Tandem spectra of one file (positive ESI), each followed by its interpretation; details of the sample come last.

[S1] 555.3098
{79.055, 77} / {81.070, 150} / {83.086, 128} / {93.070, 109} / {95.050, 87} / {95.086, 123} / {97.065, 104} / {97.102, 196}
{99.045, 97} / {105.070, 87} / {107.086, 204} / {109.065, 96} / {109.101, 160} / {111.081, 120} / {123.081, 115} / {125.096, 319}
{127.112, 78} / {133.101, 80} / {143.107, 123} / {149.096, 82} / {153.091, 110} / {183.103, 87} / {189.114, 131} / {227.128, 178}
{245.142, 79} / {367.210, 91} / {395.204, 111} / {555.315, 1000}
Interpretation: Small ions: 149.096 C10H13O+, 143.107 C8H15O2+, 133.101 C10H13+, 127.112 C8H15O+, 111.081 C7H11O+, 109.101 C8H13+, 109.065 C7H9O+, 107.086 C8H11+, 105.070 C8H9+, 99.045 C5H7O2+, 97.102 C7H13+, 97.065 C6H9O+, 95.086 C7H11+, 95.050 C6H7O+, 93.070 C7H9+, 83.086 C6H11+, 81.070 C6H9+, 79.055 C6H7+. Candidate ion formulas, none certain: C28H47N2O7S+ (96% of fragment height). Retention 4.5 min.

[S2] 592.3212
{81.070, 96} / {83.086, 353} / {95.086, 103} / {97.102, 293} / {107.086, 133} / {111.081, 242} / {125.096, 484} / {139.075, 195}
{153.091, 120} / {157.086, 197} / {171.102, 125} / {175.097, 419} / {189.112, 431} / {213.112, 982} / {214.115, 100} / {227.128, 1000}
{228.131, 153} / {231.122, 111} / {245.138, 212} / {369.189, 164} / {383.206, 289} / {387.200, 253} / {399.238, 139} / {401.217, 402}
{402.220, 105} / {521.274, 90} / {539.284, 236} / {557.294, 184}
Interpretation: Small ions: 171.102 C9H15O3+, 157.086 C8H13O3+, 111.081 C7H11O+, 107.086 C8H11+, 97.102 C7H13+, 95.086 C7H11+, 83.086 C6H11+, 81.070 C6H9+. Retention 4.6 min.

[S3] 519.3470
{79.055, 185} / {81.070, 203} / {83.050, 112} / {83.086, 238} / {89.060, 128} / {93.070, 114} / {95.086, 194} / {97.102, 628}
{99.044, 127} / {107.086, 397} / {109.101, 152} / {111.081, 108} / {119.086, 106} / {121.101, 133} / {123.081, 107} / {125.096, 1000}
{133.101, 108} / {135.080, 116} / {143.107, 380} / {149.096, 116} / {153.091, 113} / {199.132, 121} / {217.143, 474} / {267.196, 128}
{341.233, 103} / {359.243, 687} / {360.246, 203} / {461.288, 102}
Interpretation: Small ions: 149.096 C10H13O+, 143.107 C8H15O2+, 133.101 C10H13+, 121.101 C9H13+, 119.086 C9H11+, 111.081 C7H11O+, 109.101 C8H13+, 107.086 C8H11+, 99.044 C5H7O2+, 97.102 C7H13+, 95.086 C7H11+, 93.070 C7H9+, 89.060 C4H9O2+, 83.086 C6H11+, 83.050 C5H7O+, 81.070 C6H9+, 79.055 C6H7+. Candidate ion formulas, none certain: C26H51N2O6S+ (100% of fragment height). Retention 4.6 min.

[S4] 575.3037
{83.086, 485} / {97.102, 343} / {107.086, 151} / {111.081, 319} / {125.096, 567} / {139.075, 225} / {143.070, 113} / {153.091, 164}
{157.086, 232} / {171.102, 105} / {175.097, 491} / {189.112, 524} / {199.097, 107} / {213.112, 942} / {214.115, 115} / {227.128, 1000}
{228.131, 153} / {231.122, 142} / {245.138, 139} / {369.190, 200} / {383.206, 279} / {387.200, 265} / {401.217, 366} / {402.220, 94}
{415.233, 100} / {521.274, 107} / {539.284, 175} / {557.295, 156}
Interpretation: Ion formula probably C28H47O12+. Retention 4.6 min.
Annotated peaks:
- 557.295 C28H45O11+ loss of H2O
- 539.284 C28H43O10+ loss of 2 H2O
- 521.274 C28H41O9+ loss of 3 H2O
- 415.233 C21H35O8+
- 401.217 C20H33O8+
- 387.200 C19H31O8+
- 383.206 C20H31O7+
- 369.190 C19H29O7+
- 245.138 C12H21O5+
- 231.122 C11H19O5+
- 227.128 C12H19O4+
- 213.112 C11H17O4+
- 199.097 C10H15O4+
- 189.112 C9H17O4+
- 175.097 C8H15O4+
- 171.102 C9H15O3+
- 157.086 C8H13O3+
- 153.091 C9H13O2+
- 143.070 C7H11O3+
- 139.075 C8H11O2+
- 111.081 C7H11O+
- 107.086 C8H11+
- 97.102 C7H13+
- 83.086 C6H11+

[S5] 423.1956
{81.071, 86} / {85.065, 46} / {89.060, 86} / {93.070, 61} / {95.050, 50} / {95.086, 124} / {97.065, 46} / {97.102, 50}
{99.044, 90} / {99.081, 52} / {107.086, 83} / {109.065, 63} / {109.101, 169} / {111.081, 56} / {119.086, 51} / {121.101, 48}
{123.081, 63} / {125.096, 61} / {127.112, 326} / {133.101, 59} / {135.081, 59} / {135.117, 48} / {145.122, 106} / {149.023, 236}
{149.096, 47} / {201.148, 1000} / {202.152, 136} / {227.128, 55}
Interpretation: Candidate ion formulas, none certain: C29H27O3+ (91% of fragment height). If C29H27O3+: fragment formulas: 149.096 C10H13O+, 149.023 C8H5O3+, 135.117 C10H15+, 135.081 C9H11O+, 133.101 C10H13+, 127.112 C8H15O+, 121.101 C9H13+, 119.086 C9H11+, 111.081 C7H11O+, 109.101 C8H13+, 109.065 C7H9O+, 107.086 C8H11+, 99.081 C6H11O+, 99.044 C5H7O2+, 97.102 C7H13+, 97.065 C6H9O+, 95.086 C7H11+, 95.050 C6H7O+, 93.070 C7H9+, 85.065 C5H9O+, 81.071 C6H9+. Retention 4.5 min.

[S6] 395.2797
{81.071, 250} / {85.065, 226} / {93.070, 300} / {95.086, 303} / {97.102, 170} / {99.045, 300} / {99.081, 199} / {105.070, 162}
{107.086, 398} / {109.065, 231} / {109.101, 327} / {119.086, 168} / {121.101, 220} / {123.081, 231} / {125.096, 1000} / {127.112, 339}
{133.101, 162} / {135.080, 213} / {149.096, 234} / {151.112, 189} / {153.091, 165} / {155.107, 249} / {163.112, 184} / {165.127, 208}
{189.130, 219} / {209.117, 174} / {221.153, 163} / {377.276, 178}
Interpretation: Candidate ion formulas, none certain: C23H39O5+ (96% of fragment height). If C23H39O5+: fragment formulas: 221.153 C14H21O2+, 209.117 C12H17O3+, 165.127 C11H17O+, 163.112 C11H15O+, 155.107 C9H15O2+, 153.091 C9H13O2+, 151.112 C10H15O+, 149.096 C10H13O+, 135.080 C9H11O+, 133.101 C10H13+, 127.112 C8H15O+, 121.101 C9H13+, 119.086 C9H11+, 109.101 C8H13+, 109.065 C7H9O+, 107.086 C8H11+, 105.070 C8H9+, 99.081 C6H11O+, 99.045 C5H7O2+, 97.102 C7H13+, 95.086 C7H11+, 93.070 C7H9+, 85.065 C5H9O+, 81.071 C6H9+. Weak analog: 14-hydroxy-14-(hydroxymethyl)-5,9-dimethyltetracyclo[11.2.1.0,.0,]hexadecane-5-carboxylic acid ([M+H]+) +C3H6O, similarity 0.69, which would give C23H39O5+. Retention 4.6 min.

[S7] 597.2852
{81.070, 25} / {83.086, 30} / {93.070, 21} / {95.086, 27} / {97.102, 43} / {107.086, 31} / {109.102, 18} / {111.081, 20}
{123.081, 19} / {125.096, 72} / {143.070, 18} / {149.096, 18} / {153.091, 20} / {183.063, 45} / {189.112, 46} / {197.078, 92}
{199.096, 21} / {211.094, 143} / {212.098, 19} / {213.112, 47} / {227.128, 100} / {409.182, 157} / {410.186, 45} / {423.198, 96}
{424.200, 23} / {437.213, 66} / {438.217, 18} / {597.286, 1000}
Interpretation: Ion formula probably C28H46NaO12+. Retention 4.6 min.
Annotated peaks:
- 597.286 C28H46NaO12+ (precursor)
- 437.213 C21H34NaO8+
- 423.198 C20H32NaO8+
- 409.182 C19H30NaO8+
- 227.128 C12H19O4+
- 213.112 C11H17O4+
- 211.094 C9H16NaO4+
- 199.096 C10H15O4+
- 197.078 C8H14NaO4+
- 189.112 C9H17O4+
- 183.063 C7H12NaO4+
- 153.091 C9H13O2+
- 149.096 C10H13O+
- 143.070 C7H11O3+
- 111.081 C7H11O+
- 109.102 C8H13+
- 107.086 C8H11+
- 97.102 C7H13+
- 95.086 C7H11+
- 93.070 C7H9+
- 83.086 C6H11+
- 81.070 C6H9+

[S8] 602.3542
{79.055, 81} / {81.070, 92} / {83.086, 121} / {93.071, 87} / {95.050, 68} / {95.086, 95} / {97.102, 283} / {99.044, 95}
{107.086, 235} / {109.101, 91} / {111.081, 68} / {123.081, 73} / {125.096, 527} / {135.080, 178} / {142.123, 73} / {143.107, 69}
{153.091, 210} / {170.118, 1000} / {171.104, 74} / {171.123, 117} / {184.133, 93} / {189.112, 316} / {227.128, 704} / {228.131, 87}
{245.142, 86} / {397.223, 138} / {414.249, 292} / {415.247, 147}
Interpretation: Ion formula probably C30H52NO11+. (p = 0.67). Retention 4.6 min.
Annotated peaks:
- 414.249 C21H36NO7+
- 397.223 C21H33O7+
- 227.128 C12H19O4+
- 189.112 C9H17O4+
- 184.133 C10H18NO2+
- 170.118 C9H16NO2+
- 153.091 C9H13O2+
- 143.107 C8H15O2+
- 142.123 C8H16NO+
- 135.080 C9H11O+
- 111.081 C7H11O+
- 109.101 C8H13+
- 107.086 C8H11+
- 99.044 C5H7O2+
- 97.102 C7H13+
- 95.086 C7H11+
- 95.050 C6H7O+
- 93.071 C7H9+
- 83.086 C6H11+
- 81.070 C6H9+
- 79.055 C6H7+

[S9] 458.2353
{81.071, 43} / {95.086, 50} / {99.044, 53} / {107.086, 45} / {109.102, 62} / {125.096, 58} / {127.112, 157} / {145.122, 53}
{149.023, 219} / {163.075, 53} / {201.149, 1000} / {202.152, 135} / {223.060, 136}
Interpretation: Small ions: 145.122 C8H17O2+, 127.112 C8H15O+, 109.102 C8H13+, 99.044 C5H7O2+. Candidate ion formulas, none certain: C20H37NNaO9+ (91% of fragment height). Retention 4.5 min.

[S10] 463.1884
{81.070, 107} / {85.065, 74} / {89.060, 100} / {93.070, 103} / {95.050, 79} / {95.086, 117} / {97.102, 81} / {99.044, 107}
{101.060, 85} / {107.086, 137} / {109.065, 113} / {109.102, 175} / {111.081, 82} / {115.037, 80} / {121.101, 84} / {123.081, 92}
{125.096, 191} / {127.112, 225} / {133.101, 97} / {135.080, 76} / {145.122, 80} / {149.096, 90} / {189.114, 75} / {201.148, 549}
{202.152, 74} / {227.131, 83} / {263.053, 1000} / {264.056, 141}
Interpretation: Small ions: 149.096 C10H13O+, 145.122 C8H17O2+, 133.101 C10H13+, 127.112 C8H15O+, 121.101 C9H13+, 111.081 C7H11O+, 109.102 C8H13+, 109.065 C7H9O+, 107.086 C8H11+, 101.060 C5H9O2+, 99.044 C5H7O2+, 97.102 C7H13+, 95.086 C7H11+, 95.050 C6H7O+, 93.070 C7H9+, 89.060 C4H9O2+, 85.065 C5H9O+, 81.070 C6H9+. Retention 4.5 min.

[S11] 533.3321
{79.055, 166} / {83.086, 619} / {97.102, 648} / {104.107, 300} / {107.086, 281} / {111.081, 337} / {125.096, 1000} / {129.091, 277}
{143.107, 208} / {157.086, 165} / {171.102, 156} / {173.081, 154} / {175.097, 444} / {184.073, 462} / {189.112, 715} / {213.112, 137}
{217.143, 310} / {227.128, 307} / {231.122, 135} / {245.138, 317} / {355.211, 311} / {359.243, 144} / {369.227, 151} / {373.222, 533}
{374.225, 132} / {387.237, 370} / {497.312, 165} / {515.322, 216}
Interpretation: Precursor loses H2O to 515.322, 2 H2O to 497.312. Small ions: 171.102 C9H15O3+, 157.086 C8H13O3+, 143.107 C8H15O2+, 129.091 C7H13O2+, 111.081 C7H11O+, 107.086 C8H11+, 104.107 C5H14NO+, 97.102 C7H13+, 83.086 C6H11+, 79.055 C6H7+. Commonly read as 104.107 (choline), though other structures fit. Retention 4.5 min.

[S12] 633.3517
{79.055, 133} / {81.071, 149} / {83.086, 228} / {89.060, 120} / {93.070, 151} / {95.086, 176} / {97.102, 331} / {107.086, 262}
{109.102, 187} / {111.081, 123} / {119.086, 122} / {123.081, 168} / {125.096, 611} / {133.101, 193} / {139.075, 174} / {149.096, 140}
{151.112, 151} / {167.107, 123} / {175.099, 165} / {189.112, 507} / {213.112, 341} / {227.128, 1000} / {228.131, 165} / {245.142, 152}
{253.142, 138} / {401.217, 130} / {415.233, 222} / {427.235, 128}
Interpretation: Small ions: 151.112 C10H15O+, 149.096 C10H13O+, 133.101 C10H13+, 119.086 C9H11+, 111.081 C7H11O+, 109.102 C8H13+, 107.086 C8H11+, 97.102 C7H13+, 95.086 C7H11+, 93.070 C7H9+, 89.060 C4H9O2+, 83.086 C6H11+, 81.071 C6H9+, 79.055 C6H7+. Retention 4.6 min.

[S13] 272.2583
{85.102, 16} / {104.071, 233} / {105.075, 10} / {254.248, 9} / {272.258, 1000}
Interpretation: Likely 2-(Dodecyldimethylammonio)acetate, CCCCCCCCCCCC[N+](C)(C)CC(=O)[O-] or a close isomer (C16H33NO2, [M+H]+). (p = 0.79). Retention 4.5 min.
Annotated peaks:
- 272.258 C16H34NO2+ (precursor)
- 254.248 C16H32NO+ loss of H2O
- 104.071 C4H10NO2+
- 85.102 C6H13+
Structure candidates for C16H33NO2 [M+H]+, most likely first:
- 2-(Dodecyldimethylammonio)acetate, CCCCCCCCCCCC[N+](C)(C)CC(=O)[O-]: 79%
- none of these: 21%

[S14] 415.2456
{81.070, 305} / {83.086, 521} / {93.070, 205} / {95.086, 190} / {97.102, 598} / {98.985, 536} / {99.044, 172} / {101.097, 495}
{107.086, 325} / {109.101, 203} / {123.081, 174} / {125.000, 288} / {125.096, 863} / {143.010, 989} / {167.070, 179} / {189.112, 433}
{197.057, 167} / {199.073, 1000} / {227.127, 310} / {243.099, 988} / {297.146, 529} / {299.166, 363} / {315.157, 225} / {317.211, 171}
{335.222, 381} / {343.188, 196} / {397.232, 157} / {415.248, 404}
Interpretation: Likely bis(2-butoxyethyl) 2-(3-hydroxybutoxy)ethyl phosphate, CCCCOCCOP(=O)(OCCOCCCC)OCCOCCC(C)O or a close isomer (C18H39O8P, [M+H]+). (p = 0.77). Retention 4.5 min.
Annotated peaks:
- 415.248 C18H40O8P+ (precursor)
- 343.188 C14H32O7P+ loss of C4H8O
- 315.157 C12H28O7P+
- 297.146 C12H26O6P+
- 243.099 C8H20O6P+
- 227.127 C12H19O4+
- 199.073 C6H16O5P+
- 197.057 C6H14O5P+
- 189.112 C9H17O4+
- 167.070 C9H11O3+
- 143.010 C2H8O5P+
- 125.000 C2H6O4P+
- 109.101 C8H13+
- 107.086 C8H11+
- 101.097 C6H13O+
- 99.044 C5H7O2+
- 98.985 H4O4P+
- 97.102 C7H13+
- 95.086 C7H11+
- 93.070 C7H9+
- 83.086 C6H11+
- 81.070 C6H9+
Structure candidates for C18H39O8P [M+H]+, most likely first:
- bis(2-butoxyethyl) 2-(3-hydroxybutoxy)ethyl phosphate, CCCCOCCOP(=O)(OCCOCCCC)OCCOCCC(C)O: 18%
- bis(2-butoxyethyl) 2-(4-hydroxybutoxy)ethyl phosphate, CCCCOCCOP(=O)(OCCOCCCC)OCCOCCCCO: 11%
- none of these: 71%

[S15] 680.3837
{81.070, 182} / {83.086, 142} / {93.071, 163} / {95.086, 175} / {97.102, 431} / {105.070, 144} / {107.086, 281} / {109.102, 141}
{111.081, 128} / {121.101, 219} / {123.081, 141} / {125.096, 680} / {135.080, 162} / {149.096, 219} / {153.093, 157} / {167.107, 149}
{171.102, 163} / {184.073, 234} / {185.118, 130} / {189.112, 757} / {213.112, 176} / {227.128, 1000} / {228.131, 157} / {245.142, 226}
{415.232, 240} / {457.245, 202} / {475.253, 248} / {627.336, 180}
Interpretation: Ion formula probably C32H58NO14+. A better scan would help confirm this. (p = 0.87). Retention 4.5 min.
Annotated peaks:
- 627.336 C32H51O12+ loss of 2 H2O + NH3
- 475.253 C23H39O10+
- 457.245 C23H37O9+
- 415.232 C21H35O8+
- 245.142 C15H19NO2+•
- 227.128 C12H19O4+
- 213.112 C11H17O4+
- 189.112 C9H17O4+
- 184.073 C9H12O4+•
- 171.102 C9H15O3+
- 167.107 C10H15O2+
- 149.096 C10H13O+
- 135.080 C9H11O+
- 121.101 C9H13+
- 111.081 C7H11O+
- 109.102 C8H13+
- 107.086 C8H11+
- 105.070 C8H9+
- 97.102 C7H13+
- 95.086 C7H11+
- 93.071 C7H9+
- 83.086 C6H11+
- 81.070 C6H9+

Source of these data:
Source given for the study: environmental samples
Acquired on: Q-Exactive
Preparation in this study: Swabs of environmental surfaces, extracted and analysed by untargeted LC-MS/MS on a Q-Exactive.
Material: environmental swab
Setting: human habitat
Dataset: MS Human Habitat Group 2
Tags: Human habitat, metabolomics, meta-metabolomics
